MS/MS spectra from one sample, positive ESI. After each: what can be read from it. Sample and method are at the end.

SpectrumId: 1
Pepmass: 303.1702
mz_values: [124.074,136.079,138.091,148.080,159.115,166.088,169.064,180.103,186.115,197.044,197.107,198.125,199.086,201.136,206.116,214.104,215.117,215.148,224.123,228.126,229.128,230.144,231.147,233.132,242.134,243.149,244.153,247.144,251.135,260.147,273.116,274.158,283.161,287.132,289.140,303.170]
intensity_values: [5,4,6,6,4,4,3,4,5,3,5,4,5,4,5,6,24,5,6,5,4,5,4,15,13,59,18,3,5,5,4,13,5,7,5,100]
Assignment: Likely formula C17H22N2O3 ([M+H]+, ion C17H23N2O3+). tR 307 s.

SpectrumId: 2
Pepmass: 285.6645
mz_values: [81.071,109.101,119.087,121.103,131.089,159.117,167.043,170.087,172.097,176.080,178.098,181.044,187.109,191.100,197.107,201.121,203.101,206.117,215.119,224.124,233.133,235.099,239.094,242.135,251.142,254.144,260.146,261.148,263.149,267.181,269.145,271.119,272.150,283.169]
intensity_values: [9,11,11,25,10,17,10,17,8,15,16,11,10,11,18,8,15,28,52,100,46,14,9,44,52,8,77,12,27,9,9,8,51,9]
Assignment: Unassigned. tR 304 s.

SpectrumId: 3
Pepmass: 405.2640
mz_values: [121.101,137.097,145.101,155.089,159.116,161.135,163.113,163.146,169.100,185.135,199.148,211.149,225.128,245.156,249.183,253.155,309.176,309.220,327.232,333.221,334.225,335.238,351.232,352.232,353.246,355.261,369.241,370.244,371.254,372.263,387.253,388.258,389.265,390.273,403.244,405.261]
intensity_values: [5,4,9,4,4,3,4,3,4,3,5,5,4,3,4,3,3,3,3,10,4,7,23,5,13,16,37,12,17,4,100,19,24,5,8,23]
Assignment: Best ion formula, uncertain: C24H37O5+. A better scan would help confirm this. tR 292 s.

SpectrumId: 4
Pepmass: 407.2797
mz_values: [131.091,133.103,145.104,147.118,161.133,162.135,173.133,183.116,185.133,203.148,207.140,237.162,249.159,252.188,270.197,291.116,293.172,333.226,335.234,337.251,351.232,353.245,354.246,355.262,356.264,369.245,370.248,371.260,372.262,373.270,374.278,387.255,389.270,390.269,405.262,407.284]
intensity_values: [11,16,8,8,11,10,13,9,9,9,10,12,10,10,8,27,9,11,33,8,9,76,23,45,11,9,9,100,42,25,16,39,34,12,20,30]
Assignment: Likely formula C24H38O5 ([M+H]+, ion C24H39O5+). tR 307 s.

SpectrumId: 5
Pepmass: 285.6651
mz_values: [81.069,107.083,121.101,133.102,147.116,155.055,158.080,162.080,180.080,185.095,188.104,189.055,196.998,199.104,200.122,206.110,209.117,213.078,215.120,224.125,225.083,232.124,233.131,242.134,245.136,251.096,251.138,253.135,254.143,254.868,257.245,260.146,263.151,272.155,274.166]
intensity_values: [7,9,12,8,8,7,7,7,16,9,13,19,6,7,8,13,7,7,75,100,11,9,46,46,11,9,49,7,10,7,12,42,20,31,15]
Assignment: No annotation. tR 303 s.

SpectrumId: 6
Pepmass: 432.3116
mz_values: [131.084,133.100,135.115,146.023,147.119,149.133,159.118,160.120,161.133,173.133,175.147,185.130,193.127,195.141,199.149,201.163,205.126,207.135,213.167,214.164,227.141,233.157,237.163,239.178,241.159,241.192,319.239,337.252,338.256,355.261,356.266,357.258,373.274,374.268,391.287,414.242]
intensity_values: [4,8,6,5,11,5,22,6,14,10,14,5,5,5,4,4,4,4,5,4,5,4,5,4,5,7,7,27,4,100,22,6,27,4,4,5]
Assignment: Best ion formula, uncertain: C26H42NO4+. tR 299 s.

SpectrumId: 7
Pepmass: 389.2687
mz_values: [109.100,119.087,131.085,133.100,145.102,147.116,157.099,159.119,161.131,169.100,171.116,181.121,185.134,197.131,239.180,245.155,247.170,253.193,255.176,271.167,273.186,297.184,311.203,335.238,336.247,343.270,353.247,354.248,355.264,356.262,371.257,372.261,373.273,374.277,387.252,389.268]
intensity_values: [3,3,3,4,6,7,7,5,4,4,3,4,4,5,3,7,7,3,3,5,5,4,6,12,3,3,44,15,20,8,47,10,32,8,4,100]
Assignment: Composition C24H37O4+; not identified further. A better scan would help confirm this. tR 297 s.

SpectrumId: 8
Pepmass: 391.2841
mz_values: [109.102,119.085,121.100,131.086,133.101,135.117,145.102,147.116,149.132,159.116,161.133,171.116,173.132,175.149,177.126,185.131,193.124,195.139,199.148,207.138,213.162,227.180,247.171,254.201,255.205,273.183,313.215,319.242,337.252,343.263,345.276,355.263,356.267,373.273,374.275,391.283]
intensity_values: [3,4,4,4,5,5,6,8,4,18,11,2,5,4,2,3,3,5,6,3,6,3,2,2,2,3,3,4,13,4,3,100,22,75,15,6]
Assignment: Likely cholic acid, CC(CCC(=O)O)C1CCC2C3C(O)CC4CC(O)CCC4(C)C3CC(O)C12C or a close isomer (C24H40O5, [M+H-H2O]+). Likely class: Steroids and steroid derivatives. Confidence 0.76. tR 304 s.
Possible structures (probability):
cholic acid, CC(CCC(=O)O)C1CCC2C3C(O)CC4CC(O)CCC4(C)C3CC(O)C12C as [M+H-H2O]+, p=36%
CC(CCC(=O)O)C1CCC2C3CCC4CC(O)CCC4(C)C34OC4CC12C as [M+H]+, p=4%
3beta-Hydroxy-11-oxo-5beta-cholan-24-oic Acid, CC(CCC(=O)O)C1CCC2C3CCC4CC(O)CCC4(C)C3C(=O)CC12C as [M+H]+, p=4%
CC(CCC(=O)O)C1CCC2C3C(O)CC4CC(O)CCC4(C)C3C(O)CC12C as [M+H-H2O]+, p=4%
3alpha,12alpha,15alpha-Trihydroxy-5beta-cholan-24-oic Acid, CC(CCC(=O)O)C1CC(O)C2C3CCC4CC(O)CCC4(C)C3CC(O)C12C as [M+H-H2O]+, p=4%
not listed, p=48%
Annotated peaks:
131.086 C10H11+
133.101 C10H13+
135.117 C10H15+
145.102 C11H13+
147.116 C11H15+
159.116 C12H15+
161.133 C12H17+
173.132 C13H17+
175.149 C13H19+
195.139 C12H19O2+
199.148 C15H19+
337.252 C24H33O+ loss of 3 H2O
343.263 C23H35O2+ loss of CH4O2
355.263 C24H35O2+ loss of 2 H2O
373.273 C24H37O3+ loss of H2O
391.283 precursor

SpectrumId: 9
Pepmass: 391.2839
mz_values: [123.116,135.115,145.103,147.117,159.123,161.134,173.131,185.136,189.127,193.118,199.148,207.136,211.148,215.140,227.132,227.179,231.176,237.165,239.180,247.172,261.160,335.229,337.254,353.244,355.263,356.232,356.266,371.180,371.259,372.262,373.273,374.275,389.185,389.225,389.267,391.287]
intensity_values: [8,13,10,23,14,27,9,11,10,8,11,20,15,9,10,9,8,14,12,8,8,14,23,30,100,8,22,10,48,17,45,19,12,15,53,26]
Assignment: Composition C24H39O4+; not identified further. A better scan would help confirm this. tR 300 s.

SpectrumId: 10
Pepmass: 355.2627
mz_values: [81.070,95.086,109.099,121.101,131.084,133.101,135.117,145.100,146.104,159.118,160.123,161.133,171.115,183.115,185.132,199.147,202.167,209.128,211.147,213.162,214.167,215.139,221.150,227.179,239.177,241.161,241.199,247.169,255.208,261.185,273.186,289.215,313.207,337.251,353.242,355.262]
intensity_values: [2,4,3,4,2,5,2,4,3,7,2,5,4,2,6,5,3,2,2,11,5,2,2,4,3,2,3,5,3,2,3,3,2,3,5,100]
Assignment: Composition C24H35O2+; not identified further. Possibly formed in the source. tR 291 s.

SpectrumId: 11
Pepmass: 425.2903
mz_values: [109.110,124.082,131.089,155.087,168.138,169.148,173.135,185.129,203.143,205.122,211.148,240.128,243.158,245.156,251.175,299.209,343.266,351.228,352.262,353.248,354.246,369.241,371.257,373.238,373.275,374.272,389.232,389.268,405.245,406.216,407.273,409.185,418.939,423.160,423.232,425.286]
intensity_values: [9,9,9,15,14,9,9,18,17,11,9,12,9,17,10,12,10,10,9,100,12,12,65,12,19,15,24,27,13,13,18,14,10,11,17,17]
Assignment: Likely formula C24H40O6 ([M+H]+, ion C24H41O6+). tR 298 s.

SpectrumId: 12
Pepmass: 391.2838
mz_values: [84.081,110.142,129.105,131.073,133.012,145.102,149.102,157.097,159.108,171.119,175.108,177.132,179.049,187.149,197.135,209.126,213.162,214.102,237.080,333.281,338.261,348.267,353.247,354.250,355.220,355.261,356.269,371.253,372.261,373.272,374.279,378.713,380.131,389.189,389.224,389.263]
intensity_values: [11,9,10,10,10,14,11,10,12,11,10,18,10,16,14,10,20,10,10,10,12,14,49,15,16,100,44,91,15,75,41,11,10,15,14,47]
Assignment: Fragments with one fitting formula: 157.097 C7H13N2O2+, 84.081 C5H10N+. tR 301 s.

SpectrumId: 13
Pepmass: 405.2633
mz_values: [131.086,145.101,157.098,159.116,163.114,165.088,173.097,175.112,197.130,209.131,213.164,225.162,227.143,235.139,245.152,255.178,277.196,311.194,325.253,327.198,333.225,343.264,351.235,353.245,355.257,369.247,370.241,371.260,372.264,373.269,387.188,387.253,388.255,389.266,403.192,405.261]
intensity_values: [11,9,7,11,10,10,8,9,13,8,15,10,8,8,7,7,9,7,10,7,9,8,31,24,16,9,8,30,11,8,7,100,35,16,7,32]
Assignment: Composition C24H37O5+; not identified further. A better scan would help confirm this. tR 294 s.

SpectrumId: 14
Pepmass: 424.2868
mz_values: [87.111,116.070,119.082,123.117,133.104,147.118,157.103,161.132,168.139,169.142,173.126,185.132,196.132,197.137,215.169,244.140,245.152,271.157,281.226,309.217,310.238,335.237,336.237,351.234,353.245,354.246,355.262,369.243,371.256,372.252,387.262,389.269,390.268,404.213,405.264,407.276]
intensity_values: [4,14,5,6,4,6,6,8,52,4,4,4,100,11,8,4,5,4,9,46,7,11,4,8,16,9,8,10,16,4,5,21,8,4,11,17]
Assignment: Fragments with one fitting formula: 168.139 C10H18NO+, 161.132 C12H17+, 123.117 C9H15+, 119.082 C4H11N2O2+. tR 290 s.

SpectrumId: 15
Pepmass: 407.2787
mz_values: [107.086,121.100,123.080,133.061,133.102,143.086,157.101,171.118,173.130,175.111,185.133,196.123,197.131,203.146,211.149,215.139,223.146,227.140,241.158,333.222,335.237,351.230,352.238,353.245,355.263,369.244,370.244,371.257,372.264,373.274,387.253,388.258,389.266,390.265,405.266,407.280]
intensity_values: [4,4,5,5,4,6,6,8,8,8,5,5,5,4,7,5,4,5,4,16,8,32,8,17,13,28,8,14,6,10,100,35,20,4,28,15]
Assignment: Likely formula C24H38O5 ([M+H]+, ion C24H39O5+). tR 291 s.

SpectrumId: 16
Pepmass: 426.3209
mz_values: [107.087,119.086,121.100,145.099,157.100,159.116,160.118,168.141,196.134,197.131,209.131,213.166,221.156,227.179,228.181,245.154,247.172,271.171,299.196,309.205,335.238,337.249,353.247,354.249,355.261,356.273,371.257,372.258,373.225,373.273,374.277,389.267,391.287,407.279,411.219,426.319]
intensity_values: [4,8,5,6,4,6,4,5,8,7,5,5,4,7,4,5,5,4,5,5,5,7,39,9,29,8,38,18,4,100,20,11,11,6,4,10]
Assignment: Composition C24H44NO5+; not identified further. A better scan would help confirm this. tR 295 s.

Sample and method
Sample origin: Mus musculus
Mass spectrometer: maXis
Preparation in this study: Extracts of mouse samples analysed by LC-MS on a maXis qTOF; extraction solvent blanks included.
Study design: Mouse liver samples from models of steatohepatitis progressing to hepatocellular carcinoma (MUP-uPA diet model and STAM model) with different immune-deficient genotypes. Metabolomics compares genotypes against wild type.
Model: MUP-uPA
Genotype: wild type
Study: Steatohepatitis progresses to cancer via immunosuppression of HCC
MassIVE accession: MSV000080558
